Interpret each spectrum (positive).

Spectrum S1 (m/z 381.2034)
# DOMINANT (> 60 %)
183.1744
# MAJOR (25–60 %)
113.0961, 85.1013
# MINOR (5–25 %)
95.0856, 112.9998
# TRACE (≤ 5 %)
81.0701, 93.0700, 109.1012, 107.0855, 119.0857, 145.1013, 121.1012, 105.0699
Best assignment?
Ion formula probably C22H30NaO4+. This ion alone may not settle the call. Estimated probability 0.80. It comes off at 505 s.
Peak formulas, by exact mass: 81.0701: C6H9+; 85.1013: C6H13+; 93.0700: C7H9+; 95.0856: C7H11+; 113.0961: C7H13O+; 183.1744: C12H23O+ loss of C10H7NaO3

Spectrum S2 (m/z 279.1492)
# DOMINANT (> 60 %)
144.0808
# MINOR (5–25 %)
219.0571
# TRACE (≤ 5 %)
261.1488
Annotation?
[M+H]+ of C18H18N2O; best candidate, uncertain: N-[2-(1H-indol-3-yl)ethyl]-2-phenylacetamide, O=C(Cc1ccccc1)NCCc1c[nH]c2ccccc12. Estimated probability 0.63. It comes off at 507 s.
Chance of each structure for C18H18N2O [M+H]+: 0.63 N-[2-(1H-indol-3-yl)ethyl]-2-phenylacetamide, O=C(Cc1ccccc1)NCCc1c[nH]c2ccccc12; 0.37 other
Peak formulas, by exact mass: 144.0808: C10H10N+ loss of C8H9NO

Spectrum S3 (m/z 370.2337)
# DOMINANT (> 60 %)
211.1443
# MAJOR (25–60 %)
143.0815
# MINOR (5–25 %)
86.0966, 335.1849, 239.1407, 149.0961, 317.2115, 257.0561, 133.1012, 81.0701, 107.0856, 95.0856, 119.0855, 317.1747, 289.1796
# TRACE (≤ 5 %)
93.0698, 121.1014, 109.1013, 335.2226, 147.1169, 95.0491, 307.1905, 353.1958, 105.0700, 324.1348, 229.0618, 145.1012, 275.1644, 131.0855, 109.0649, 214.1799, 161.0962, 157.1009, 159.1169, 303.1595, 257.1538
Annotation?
Ion formula probably C18H32N3O5+. Estimated probability 0.84. It comes off at 508 s.
Peak formulas, by exact mass: 81.0701: C6H9+; 86.0966: C5H12N+; 93.0698: C7H9+; 95.0491: C6H7O+; 95.0856: C7H11+; 105.0700: C8H9+; 107.0856: C8H11+; 109.1013: C8H13+; 119.0855: C9H11+; 133.1012: C10H13+; 143.0815: C6H11N2O2+; 145.1012: C11H13+; 147.1169: C11H15+; 149.0961: C10H13O+; 211.1443: C11H19N2O2+ loss of C7H13NO3; 275.1644: C17H23O3+ loss of CH9N3O2

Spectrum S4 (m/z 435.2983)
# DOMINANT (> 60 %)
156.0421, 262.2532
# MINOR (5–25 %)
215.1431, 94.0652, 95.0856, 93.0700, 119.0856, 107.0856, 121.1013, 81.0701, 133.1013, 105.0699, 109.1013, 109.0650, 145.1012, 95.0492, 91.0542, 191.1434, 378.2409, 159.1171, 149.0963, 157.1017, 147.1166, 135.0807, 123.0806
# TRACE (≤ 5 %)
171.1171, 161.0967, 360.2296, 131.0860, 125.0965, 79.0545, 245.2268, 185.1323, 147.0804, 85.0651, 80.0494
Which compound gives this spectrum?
Ion formula probably C26H40N2NaO2+. This ion alone may not settle the call. Estimated probability 0.64. It comes off at 518 s.
Peak formulas, by exact mass: 79.0545: C6H7+; 80.0494: C5H6N+; 81.0701: C6H9+; 85.0651: C5H9O+; 91.0542: C7H7+; 93.0700: C7H9+; 94.0652: C6H8N+; 95.0492: C6H7O+; 95.0856: C7H11+; 105.0699: C8H9+; 107.0856: C8H11+; 109.0650: C7H9O+; 109.1013: C8H13+; 119.0856: C9H11+; 123.0806: C8H11O+; 125.0965: C8H13O+; 131.0860: C10H11+; 133.1013: C10H13+; 135.0807: C9H11O+; 145.1012: C11H13+; 147.0804: C10H11O+; 147.1166: C11H15+; 149.0963: C10H13O+; 156.0421: C8H7NNaO+; 157.1017: C12H13+; 159.1171: C12H15+; 161.0967: C11H13O+; 171.1171: C13H15+; 185.1323: C14H17+; 191.1434: C13H19O+; 215.1431: C15H19O+; 245.2268: C18H29+ loss of C8H11N2NaO2; 262.2532: C18H32N+ loss of C8H8NNaO2; 360.2296: C23H31NNaO+ loss of C3H9NO; 378.2409: C23H33NNaO2+ loss of C3H7N

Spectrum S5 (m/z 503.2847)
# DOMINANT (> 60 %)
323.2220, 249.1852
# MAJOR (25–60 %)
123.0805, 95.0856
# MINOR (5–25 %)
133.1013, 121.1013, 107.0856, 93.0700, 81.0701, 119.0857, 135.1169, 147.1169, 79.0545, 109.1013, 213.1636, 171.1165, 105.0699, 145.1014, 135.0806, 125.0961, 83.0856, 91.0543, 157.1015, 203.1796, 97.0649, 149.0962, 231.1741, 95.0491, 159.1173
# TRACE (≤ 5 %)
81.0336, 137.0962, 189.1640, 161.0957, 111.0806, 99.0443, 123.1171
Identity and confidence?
C25H43O10+; most likely C25H42O10 as [M+H]+. No structure assigned. Estimated probability 0.85. It comes off at 520 s.
Peak formulas, by exact mass: 79.0545: C6H7+; 81.0336: C5H5O+; 81.0701: C6H9+; 83.0856: C6H11+; 91.0543: C7H7+; 93.0700: C7H9+; 95.0491: C6H7O+; 95.0856: C7H11+; 97.0649: C6H9O+; 99.0443: C5H7O2+; 105.0699: C8H9+; 107.0856: C8H11+; 109.1013: C8H13+; 111.0806: C7H11O+; 119.0857: C9H11+; 123.0805: C8H11O+; 123.1171: C9H15+; 125.0961: C8H13O+; 133.1013: C10H13+; 135.0806: C9H11O+; 135.1169: C10H15+; 137.0962: C9H13O+; 145.1014: C11H13+; 147.1169: C11H15+; 149.0962: C10H13O+; 157.1015: C12H13+; 159.1173: C12H15+; 161.0957: C11H13O+; 171.1165: C13H15+; 189.1640: C14H21+; 203.1796: C15H23+; 213.1636: C16H21+; 231.1741: C16H23O+; 249.1852: C16H25O2+; 323.2220: C19H31O4+ loss of C6H12O6

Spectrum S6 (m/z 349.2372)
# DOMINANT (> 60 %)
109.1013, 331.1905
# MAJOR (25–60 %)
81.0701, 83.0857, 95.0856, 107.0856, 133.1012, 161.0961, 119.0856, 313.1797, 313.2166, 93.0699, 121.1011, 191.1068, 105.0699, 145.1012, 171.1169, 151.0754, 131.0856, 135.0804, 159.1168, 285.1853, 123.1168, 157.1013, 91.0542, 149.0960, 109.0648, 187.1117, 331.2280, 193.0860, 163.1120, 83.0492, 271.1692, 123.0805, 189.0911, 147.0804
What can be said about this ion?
C21H33O4+; most likely C21H32O4 as [M+H]+. No structure assigned. Estimated probability 0.85. It comes off at 523 s.
Chance of each structure for C21H32O4 [M+H]+: 0.12 Alfadolone, CC12CC(=O)C3C(CCC4CC(O)CCC43C)C1CCC2C(=O)CO; 0.04 CC(=O)C1(O)CCC2C3CCC4CC(O)CCC4(C)C3C(=O)CC21C; 0.84 other
Peak formulas, by exact mass: 81.0701: C6H9+; 83.0492: C5H7O+; 83.0857: C6H11+; 91.0542: C7H7+; 93.0699: C7H9+; 95.0856: C7H11+; 105.0699: C8H9+; 107.0856: C8H11+; 109.0648: C7H9O+; 109.1013: C8H13+; 119.0856: C9H11+; 123.0805: C8H11O+; 123.1168: C9H15+; 131.0856: C10H11+; 133.1012: C10H13+; 135.0804: C9H11O+; 145.1012: C11H13+; 147.0804: C10H11O+; 149.0960: C10H13O+; 151.0754: C9H11O2+ loss of C12H22O2; 157.1013: C12H13+ loss of C9H20O4; 159.1168: C12H15+ loss of C9H18O4; 161.0961: C11H13O+ loss of C10H20O3; 163.1120: C11H15O+ loss of C10H18O3; 171.1169: C13H15+ loss of C8H18O4; 187.1117: C13H15O+ loss of C8H18O3; 189.0911: C12H13O2+ loss of C9H20O2; 191.1068: C12H15O2+ loss of C9H18O2; 193.0860: C11H13O3+ loss of C10H20O; 271.1692: C18H23O2+ loss of C3H10O2; 285.1853: C19H25O2+ loss of C2H8O2; 313.2166: C21H29O2+ loss of 2 H2O

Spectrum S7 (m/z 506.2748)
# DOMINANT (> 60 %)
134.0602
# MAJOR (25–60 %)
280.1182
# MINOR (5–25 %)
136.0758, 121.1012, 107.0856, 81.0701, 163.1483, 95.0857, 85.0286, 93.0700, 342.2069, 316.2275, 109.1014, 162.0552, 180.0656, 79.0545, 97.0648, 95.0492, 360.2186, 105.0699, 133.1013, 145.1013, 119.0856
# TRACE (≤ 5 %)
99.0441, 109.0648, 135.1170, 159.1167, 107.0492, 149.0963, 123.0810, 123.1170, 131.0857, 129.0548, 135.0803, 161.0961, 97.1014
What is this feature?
Ion formula probably C27H40NO8+. Estimated probability 0.90. It comes off at 528 s.
Peak formulas, by exact mass: 79.0545: C6H7+; 81.0701: C6H9+; 85.0286: C4H5O2+; 93.0700: C7H9+; 95.0492: C6H7O+; 95.0857: C7H11+; 97.0648: C6H9O+; 99.0441: C5H7O2+; 105.0699: C8H9+; 107.0492: C7H7O+; 107.0856: C8H11+; 109.0648: C7H9O+; 109.1014: C8H13+; 119.0856: C9H11+; 123.0810: C8H11O+; 133.1013: C10H13+; 134.0602: C8H8NO+; 135.1170: C10H15+; 136.0758: C8H10NO+; 145.1013: C11H13+; 149.0963: C10H13O+; 159.1167: C12H15+; 162.0552: C9H8NO2+; 163.1483: C12H19+; 180.0656: C9H10NO3+; 280.1182: C14H18NO5+; 316.2275: C20H30NO2+ loss of C7H10O6; 342.2069: C21H28NO3+ loss of C6H12O5

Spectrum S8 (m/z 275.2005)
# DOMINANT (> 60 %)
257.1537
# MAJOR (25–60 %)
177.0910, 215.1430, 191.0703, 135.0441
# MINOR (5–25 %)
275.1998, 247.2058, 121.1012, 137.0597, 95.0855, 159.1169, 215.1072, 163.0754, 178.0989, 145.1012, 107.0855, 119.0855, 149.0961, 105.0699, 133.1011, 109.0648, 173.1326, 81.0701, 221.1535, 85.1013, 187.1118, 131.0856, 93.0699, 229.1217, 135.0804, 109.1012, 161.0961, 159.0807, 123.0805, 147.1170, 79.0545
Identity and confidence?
Composition C18H27O2+; not identified further. Estimated probability 1.00. It comes off at 530 s.
Chance of each structure for C18H26O2 [M+H]+: 0.14 Nandrolone, CC12CCC3C4CCC(=O)C=C4CCC3C1CCC2O; 0.86 other
Peak formulas, by exact mass: 79.0545: C6H7+ loss of C12H20O2; 81.0701: C6H9+ loss of C12H18O2; 85.1013: C6H13+ loss of C12H14O2; 93.0699: C7H9+ loss of C11H18O2; 95.0855: C7H11+ loss of C11H16O2; 105.0699: C8H9+ loss of C10H18O2; 107.0855: C8H11+ loss of C10H16O2; 109.0648: C7H9O+ loss of C11H18O; 109.1012: C8H13+ loss of C10H14O2; 119.0855: C9H11+ loss of C9H16O2; 123.0805: C8H11O+ loss of C10H16O; 131.0856: C10H11+ loss of C8H16O2; 133.1011: C10H13+ loss of C8H14O2; 135.0441: C8H7O2+ loss of C10H20; 135.0804: C9H11O+ loss of C9H16O; 137.0597: C8H9O2+ loss of C10H18; 145.1012: C11H13+ loss of C7H14O2; 147.1170: C11H15+ loss of C7H12O2; 149.0961: C10H13O+ loss of C8H14O; 159.0807: C11H11O+ loss of C7H16O; 159.1169: C12H15+ loss of C6H12O2; 161.0961: C11H13O+ loss of C7H14O; 163.0754: C10H11O2+ loss of C8H16; 173.1326: C13H17+ loss of C5H10O2; 177.0910: C11H13O2+ loss of C7H14; 178.0989: C11H14O2+•; 187.1118: C13H15O+ loss of C5H12O; 215.1430: C15H19O+ loss of C3H8O; 221.1535: C14H21O2+ loss of C4H6; 247.2058: C17H27O+ loss of CO; 275.1998: C18H27O2+ precursor

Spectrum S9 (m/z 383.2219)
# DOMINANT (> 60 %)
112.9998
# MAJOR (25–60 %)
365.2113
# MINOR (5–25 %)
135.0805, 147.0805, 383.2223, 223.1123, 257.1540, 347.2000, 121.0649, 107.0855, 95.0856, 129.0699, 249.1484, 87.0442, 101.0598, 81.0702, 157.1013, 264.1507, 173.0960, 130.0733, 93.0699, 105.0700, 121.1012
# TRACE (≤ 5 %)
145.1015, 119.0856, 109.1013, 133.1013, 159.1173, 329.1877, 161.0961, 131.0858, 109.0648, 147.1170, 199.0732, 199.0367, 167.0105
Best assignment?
Ion formula probably C24H31O4+. Some main peaks are unassigned, so the spectrum may be mixed. It comes off at 530 s.

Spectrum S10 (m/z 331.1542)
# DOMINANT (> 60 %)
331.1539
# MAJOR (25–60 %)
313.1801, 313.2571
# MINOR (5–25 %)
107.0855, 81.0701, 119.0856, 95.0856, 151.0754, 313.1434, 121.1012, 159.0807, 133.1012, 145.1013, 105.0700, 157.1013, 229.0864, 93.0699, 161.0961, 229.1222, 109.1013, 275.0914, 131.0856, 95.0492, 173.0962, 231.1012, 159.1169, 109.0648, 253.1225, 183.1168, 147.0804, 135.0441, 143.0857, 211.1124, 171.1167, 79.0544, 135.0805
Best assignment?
Composition C19H23O5+; not identified further. Estimated probability 0.99. It comes off at 547 s.
Peak formulas, by exact mass: 79.0544: C6H7+; 81.0701: C6H9+; 93.0699: C7H9+; 95.0492: C6H7O+; 95.0856: C7H11+; 105.0700: C8H9+; 107.0855: C8H11+; 109.0648: C7H9O+; 109.1013: C8H13+; 119.0856: C9H11+; 131.0856: C10H11+; 133.1012: C10H13+ loss of C9H10O5; 135.0441: C8H7O2+ loss of C11H16O3; 135.0805: C9H11O+ loss of C10H12O4; 143.0857: C11H11+ loss of C8H12O5; 145.1013: C11H13+ loss of C8H10O5; 147.0804: C10H11O+ loss of C9H12O4; 151.0754: C9H11O2+ loss of C10H12O3; 157.1013: C12H13+ loss of C7H10O5; 159.0807: C11H11O+ loss of C8H12O4; 159.1169: C12H15+ loss of C7H8O5; 161.0961: C11H13O+ loss of C8H10O4; 171.1167: C13H15+ loss of C6H8O5; 173.0962: C12H13O+ loss of C7H10O4; 183.1168: C14H15+ loss of C5H8O5; 211.1124: C15H15O+ loss of C4H8O4; 229.0864: C14H13O3+ loss of C5H10O2; 229.1222: C15H17O2+ loss of C4H6O3; 231.1012: C14H15O3+ loss of C5H8O2; 253.1225: C17H17O2+ loss of C2H6O3; 275.0914: C15H15O5+ loss of C4H8; 313.1434: C19H21O4+ loss of H2O; 331.1539: C19H23O5+ precursor

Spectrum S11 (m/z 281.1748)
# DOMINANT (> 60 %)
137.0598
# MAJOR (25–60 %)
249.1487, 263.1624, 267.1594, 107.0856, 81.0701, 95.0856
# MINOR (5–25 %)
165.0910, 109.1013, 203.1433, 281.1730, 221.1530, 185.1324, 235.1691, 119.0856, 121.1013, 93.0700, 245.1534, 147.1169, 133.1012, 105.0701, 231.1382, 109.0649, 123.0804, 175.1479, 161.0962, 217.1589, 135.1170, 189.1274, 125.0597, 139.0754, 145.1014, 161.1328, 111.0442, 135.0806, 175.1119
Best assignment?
C16H25O4+; most likely C16H24O4 as [M+H]+. No structure assigned. Estimated probability 0.82. It comes off at 562 s.
Peak formulas, by exact mass: 81.0701: C6H9+; 93.0700: C7H9+ loss of C9H16O4; 95.0856: C7H11+ loss of C9H14O4; 105.0701: C8H9+ loss of C8H16O4; 107.0856: C8H11+ loss of C8H14O4; 109.0649: C7H9O+ loss of C9H16O3; 109.1013: C8H13+ loss of C8H12O4; 111.0442: C6H7O2+ loss of C10H18O2; 119.0856: C9H11+ loss of C7H14O4; 123.0804: C8H11O+ loss of C8H14O3; 125.0597: C7H9O2+ loss of C9H16O2; 133.1012: C10H13+ loss of C6H12O4; 135.0806: C9H11O+ loss of C7H14O3; 135.1170: C10H15+ loss of C6H10O4; 137.0598: C8H9O2+ loss of C8H16O2; 139.0754: C8H11O2+ loss of C8H14O2; 145.1014: C11H13+ loss of C5H12O4; 147.1169: C11H15+ loss of C5H10O4; 161.0962: C11H13O+ loss of C5H12O3; 161.1328: C12H17+ loss of C4H8O4; 165.0910: C10H13O2+ loss of C6H12O2; 175.1119: C12H15O+ loss of C4H10O3; 175.1479: C13H19+ loss of C3H6O4; 185.1324: C14H17+ loss of C2H8O4; 189.1274: C13H17O+ loss of C3H8O3; 203.1433: C14H19O+ loss of C2H6O3; 217.1589: C15H21O+ loss of CH2O2 + H2O; 221.1530: C14H21O2+ loss of C2H4O2; 231.1382: C15H19O2+ loss of CH6O2; 235.1691: C15H23O2+ loss of CH2O2; 245.1534: C16H21O2+ loss of 2 H2O; 249.1487: C15H21O3+ loss of CH4O; 267.1594: C15H23O4+ loss of CH2; 281.1730: C16H25O4+ precursor

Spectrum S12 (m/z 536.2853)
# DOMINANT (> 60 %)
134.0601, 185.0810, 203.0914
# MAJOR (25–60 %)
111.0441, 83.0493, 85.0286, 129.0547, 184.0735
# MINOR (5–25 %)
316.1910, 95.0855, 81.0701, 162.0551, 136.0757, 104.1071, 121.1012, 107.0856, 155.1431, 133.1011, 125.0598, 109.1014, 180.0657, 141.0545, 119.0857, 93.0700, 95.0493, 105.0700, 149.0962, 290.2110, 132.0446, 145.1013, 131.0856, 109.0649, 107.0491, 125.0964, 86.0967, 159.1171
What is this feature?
Candidate ion formulas, none certain: C28H42NO9+ (100% of fragment height). Under C28H42NO9+: peaks explained: 316.1910 C19H26NO3+, 290.2110 C18H28NO2+, 203.0914 C9H15O5+, 185.0810 C9H13O4+, 180.0657 C9H10NO3+, 162.0551 C9H8NO2+, 159.1171 C12H15+, 155.1431 C10H19O+, 149.0962 C10H13O+, 145.1013 C11H13+, 141.0545 C7H9O3+, 133.1011 C10H13+, 131.0856 C10H11+, 129.0547 C6H9O3+, 125.0964 C8H13O+, 125.0598 C7H9O2+, 119.0857 C9H11+, 111.0441 C6H7O2+, 109.1014 C8H13+, 109.0649 C7H9O+, 107.0856 C8H11+, 107.0491 C7H7O+, 105.0700 C8H9+, 95.0855 C7H11+, 95.0493 C6H7O+, 93.0700 C7H9+, 85.0286 C4H5O2+, 83.0493 C5H7O+, 81.0701 C6H9+. It comes off at 566 s.

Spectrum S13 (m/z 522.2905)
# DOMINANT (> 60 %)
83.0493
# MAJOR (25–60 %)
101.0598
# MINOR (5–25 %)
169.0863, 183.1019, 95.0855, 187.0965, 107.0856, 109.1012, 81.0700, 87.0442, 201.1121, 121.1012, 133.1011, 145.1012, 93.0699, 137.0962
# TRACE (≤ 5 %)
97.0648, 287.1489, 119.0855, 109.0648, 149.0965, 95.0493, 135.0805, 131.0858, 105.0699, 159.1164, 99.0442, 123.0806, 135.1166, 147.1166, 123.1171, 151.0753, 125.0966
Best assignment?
C24H44NO11+; most likely C24H40O11 as [M+NH4]+. No structure assigned. Estimated probability 0.83. It comes off at 575 s.
Peak formulas, by exact mass: 81.0700: C6H9+; 83.0493: C5H7O+; 87.0442: C4H7O2+; 93.0699: C7H9+; 95.0493: C6H7O+; 95.0855: C7H11+; 97.0648: C6H9O+; 101.0598: C5H9O2+; 107.0856: C8H11+; 109.0648: C7H9O+; 109.1012: C8H13+; 119.0855: C9H11+; 131.0858: C10H11+; 133.1011: C10H13+; 135.0805: C9H11O+; 137.0962: C9H13O+; 145.1012: C11H13+; 149.0965: C10H13O+; 169.0863: C9H13O3+; 183.1019: C10H15O3+; 187.0965: C9H15O4+; 201.1121: C10H17O4+; 287.1489: C14H23O6+

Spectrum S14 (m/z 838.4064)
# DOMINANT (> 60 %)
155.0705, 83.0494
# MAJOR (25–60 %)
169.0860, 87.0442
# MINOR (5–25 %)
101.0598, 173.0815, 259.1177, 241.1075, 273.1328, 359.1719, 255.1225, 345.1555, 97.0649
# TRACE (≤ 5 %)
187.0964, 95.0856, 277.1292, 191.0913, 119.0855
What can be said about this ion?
C38H64NO19+; most likely C38H60O19 as [M+NH4]+. No structure assigned. Estimated probability 0.86. It comes off at 601 s.
Peak formulas, by exact mass: 83.0494: C5H7O+; 87.0442: C4H7O2+; 97.0649: C6H9O+; 101.0598: C5H9O2+; 155.0705: C8H11O3+; 169.0860: C9H13O3+; 173.0815: C8H13O4+; 187.0964: C9H15O4+; 241.1075: C12H17O5+; 255.1225: C13H19O5+; 259.1177: C12H19O6+; 273.1328: C13H21O6+; 345.1555: C16H25O8+

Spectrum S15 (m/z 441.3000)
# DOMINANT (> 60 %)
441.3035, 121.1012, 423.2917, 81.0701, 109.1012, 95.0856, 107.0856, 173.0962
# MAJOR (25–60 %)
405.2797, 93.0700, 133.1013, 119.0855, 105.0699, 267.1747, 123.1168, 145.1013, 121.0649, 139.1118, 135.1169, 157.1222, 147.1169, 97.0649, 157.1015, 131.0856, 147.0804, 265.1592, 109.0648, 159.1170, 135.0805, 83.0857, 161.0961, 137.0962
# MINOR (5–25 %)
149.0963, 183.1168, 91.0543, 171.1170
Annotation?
Precursor loses 2 H2O to 405.2797. Small ions: 171.1170 C13H15+, 159.1170 C12H15+, 157.1222 C9H17O2+, 157.1015 C12H13+, 149.0963 C10H13O+, 147.1169 C11H15+, 145.1013 C11H13+, 139.1118 C9H15O+, 137.0962 C9H13O+, 135.1169 C10H15+, 135.0805 C9H11O+, 133.1013 C10H13+, 131.0856 C10H11+, 123.1168 C9H15+, 121.0649 C8H9O+, 119.0855 C9H11+, 109.1012 C8H13+, 109.0648 C7H9O+, 107.0856 C8H11+, 105.0699 C8H9+, 97.0649 C6H9O+, 95.0856 C7H11+, 93.0700 C7H9+, 91.0543 C7H7+, 83.0857 C6H11+, 81.0701 C6H9+. It comes off at 608 s.

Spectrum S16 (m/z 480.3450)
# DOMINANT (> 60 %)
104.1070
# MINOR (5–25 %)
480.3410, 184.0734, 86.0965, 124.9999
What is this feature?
Probably LPC O-16:1, C24H50NO6P, as [M+H]+. Estimated probability 0.78. It comes off at 610 s.
Peak formulas, by exact mass: 86.0965: C5H12N+; 104.1070: C5H14NO+; 124.9999: C2H6O4P+; 184.0734: C5H15NO4P+; 480.3410: C24H51NO6P+ precursor

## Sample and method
Source given for the study: environmental samples
Acquired on: Q Exactive
Study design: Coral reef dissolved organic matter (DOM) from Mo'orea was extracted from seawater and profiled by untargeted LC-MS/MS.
Material: seawater DOM (PPL extract)
Setting: coral reef, Mo'orea
Method: Q Exactive LC-MS/MS, PPL extract
Title: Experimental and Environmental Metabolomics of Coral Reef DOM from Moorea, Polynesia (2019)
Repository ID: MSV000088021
